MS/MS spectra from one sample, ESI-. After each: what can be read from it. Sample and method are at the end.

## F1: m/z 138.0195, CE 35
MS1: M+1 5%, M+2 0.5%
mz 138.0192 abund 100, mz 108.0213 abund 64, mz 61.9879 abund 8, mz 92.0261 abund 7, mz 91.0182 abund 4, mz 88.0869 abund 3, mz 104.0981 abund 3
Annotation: The ion is C6H4NO3-. RT 3.9 min.

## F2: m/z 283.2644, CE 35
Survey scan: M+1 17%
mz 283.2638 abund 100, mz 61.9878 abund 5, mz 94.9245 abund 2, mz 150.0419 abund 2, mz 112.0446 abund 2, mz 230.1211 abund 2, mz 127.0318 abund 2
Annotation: Tentative composition C18H35O2-. RT 3.9 min.

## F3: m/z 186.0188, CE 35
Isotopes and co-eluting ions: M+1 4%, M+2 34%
mz 150.0417 abund 100 [C5H4N5O- (loss of HCl)], mz 133.0150 abund 75, mz 108.0199 abund 11 [C4H2N3O- (loss of CH3ClN2)], mz 66.0092 abund 9, mz 142.9433 abund 6, mz 96.8950 abund 6
Annotation: [M+Cl]- of C5H5N5O, probably guanine, Nc1nc(O)c2[nH]cnc2n1. RT 3.9 min.
Possible structures for C5H5N5O [M+Cl]- (probability): guanine, Nc1nc(O)c2[nH]cnc2n1 (85%); other (15%)

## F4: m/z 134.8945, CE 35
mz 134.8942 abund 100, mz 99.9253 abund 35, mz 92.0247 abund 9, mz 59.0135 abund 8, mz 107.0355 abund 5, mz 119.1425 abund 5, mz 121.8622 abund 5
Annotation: No confident formula. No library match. RT 3.9 min.

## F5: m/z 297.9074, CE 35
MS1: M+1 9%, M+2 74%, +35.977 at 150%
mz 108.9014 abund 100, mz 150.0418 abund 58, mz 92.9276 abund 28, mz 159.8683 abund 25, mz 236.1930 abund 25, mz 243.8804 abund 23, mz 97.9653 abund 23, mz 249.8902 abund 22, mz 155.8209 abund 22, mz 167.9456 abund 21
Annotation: Likely inorganic or metal-containing ion. RT 3.9 min.

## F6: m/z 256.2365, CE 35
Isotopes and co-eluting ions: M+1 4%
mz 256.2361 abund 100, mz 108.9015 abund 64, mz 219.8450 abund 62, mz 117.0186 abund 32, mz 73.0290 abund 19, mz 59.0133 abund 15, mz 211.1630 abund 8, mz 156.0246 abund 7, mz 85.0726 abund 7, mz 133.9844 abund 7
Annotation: The ion is C16H31O2-. What was isolated is the M+1 isotope of that ion. RT 3.9 min.

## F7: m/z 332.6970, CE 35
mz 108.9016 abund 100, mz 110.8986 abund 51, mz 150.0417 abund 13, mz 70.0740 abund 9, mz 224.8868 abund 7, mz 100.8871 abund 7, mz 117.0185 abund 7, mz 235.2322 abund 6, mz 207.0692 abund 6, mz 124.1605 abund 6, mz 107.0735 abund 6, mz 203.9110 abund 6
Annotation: Likely inorganic or metal-containing ion. This scan alone may not settle the call. RT 3.9 min.

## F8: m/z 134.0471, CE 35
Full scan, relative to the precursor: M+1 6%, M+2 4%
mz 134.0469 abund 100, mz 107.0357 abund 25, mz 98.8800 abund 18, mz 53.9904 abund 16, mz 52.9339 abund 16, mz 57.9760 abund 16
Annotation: Tentative composition C5H4N5-. RT 3.9 min.

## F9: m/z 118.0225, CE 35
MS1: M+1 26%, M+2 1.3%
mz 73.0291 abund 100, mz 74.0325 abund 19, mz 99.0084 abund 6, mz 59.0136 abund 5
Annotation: C4H5O4-; most likely C4H6O4 as [M-H]-. No structure assigned. What was isolated is the M+1 isotope of that ion. RT 3.9 min.

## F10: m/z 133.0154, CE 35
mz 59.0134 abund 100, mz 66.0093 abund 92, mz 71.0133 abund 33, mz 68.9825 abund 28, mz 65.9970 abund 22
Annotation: The ion is C5HN4O-. May be an in-source fragment. The spectrum may be mixed. RT 3.9 min.

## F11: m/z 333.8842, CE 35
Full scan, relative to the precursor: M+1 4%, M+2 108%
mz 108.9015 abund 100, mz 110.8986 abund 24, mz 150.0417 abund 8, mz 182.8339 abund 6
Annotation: Likely inorganic or metal-containing ion. RT 3.9 min.

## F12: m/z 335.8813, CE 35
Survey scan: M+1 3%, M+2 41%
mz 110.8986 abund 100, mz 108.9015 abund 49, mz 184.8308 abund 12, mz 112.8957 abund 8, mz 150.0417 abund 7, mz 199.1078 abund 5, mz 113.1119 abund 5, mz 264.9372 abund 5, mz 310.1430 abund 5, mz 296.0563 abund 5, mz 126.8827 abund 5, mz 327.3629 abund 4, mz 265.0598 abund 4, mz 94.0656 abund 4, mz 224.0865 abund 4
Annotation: Likely inorganic or metal-containing ion. RT 3.9 min.

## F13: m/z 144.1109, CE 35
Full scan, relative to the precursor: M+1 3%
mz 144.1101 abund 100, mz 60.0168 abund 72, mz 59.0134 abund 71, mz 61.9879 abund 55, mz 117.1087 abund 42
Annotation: Tentative composition C8H15O2-. What was isolated is the M+1 isotope of that ion. RT 3.9 min.

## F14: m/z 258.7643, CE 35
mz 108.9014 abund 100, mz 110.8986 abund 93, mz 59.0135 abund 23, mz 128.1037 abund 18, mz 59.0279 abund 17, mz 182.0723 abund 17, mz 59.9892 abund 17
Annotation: Likely inorganic or metal-containing ion. RT 3.9 min.

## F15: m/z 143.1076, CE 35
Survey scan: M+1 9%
mz 59.0135 abund 100 [C2H3O2- (loss of C6H12)], mz 143.1073 abund 45 [C8H15O2- precursor]
Annotation: C8H15O2-; most likely C8H16O2 as [M-H]-. No structure assigned. RT 3.9 min.
Possible structures for C8H16O2 [M-H]- (probability): Hexyl acetate, CCCCCCOC(C)=O (25%); other (75%)

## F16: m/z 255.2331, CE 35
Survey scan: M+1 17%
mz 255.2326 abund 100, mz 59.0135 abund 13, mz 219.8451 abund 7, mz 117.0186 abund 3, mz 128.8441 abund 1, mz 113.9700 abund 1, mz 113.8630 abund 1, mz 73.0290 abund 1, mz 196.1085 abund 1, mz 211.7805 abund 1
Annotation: C16H31O2-; most likely C16H32O2 as [M-H]-. No structure assigned. RT 3.9 min.

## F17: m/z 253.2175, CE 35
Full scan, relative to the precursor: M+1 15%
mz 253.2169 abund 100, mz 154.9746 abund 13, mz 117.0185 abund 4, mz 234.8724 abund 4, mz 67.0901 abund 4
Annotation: Tentative composition C16H29O2-. RT 3.9 min.

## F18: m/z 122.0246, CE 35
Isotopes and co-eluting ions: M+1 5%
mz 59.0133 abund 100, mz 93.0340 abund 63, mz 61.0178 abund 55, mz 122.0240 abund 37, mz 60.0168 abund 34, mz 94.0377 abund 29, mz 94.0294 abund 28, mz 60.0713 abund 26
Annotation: Tentative composition C6H4NO2-. This scan alone may not settle the call. RT 3.9 min.

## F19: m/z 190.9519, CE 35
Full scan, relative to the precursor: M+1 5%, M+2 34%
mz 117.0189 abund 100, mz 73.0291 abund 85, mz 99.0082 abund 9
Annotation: No confident formula. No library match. RT 3.9 min.

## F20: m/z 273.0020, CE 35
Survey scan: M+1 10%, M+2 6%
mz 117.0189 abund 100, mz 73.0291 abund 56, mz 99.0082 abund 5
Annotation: Ranked ion formulas (unconfirmed): C6H10O10P-, score 0.85. If right, neutral C6H11O10P, [M-H]-. Under C6H10O10P-: peaks explained: 117.0189 C4H5O4-, 99.0082 C4H3O3-, 73.0291 C3H5O2-. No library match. RT 3.9 min.

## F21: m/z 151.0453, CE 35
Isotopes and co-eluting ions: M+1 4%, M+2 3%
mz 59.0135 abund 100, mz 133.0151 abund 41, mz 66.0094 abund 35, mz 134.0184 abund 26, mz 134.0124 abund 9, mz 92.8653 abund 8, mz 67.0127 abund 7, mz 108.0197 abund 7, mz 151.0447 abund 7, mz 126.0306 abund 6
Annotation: The ion is C5H4N5O-. What was isolated is the M+1 isotope of that ion. RT 3.9 min.

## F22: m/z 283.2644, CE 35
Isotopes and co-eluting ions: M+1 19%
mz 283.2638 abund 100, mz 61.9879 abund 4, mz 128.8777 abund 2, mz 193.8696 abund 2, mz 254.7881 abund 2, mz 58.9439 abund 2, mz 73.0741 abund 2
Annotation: Tentative composition C18H35O2-. RT 4.0 min.

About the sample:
Organism or sample type: Vibrio cholerae
MS platform: Thermo Fusion Orbitrap
Study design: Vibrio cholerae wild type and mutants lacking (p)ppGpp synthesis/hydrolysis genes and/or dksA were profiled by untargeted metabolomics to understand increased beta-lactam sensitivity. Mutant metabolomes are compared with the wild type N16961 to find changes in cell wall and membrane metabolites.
Strain: N16961 background
Method: hilic neg
Material: bacterial cells
Sample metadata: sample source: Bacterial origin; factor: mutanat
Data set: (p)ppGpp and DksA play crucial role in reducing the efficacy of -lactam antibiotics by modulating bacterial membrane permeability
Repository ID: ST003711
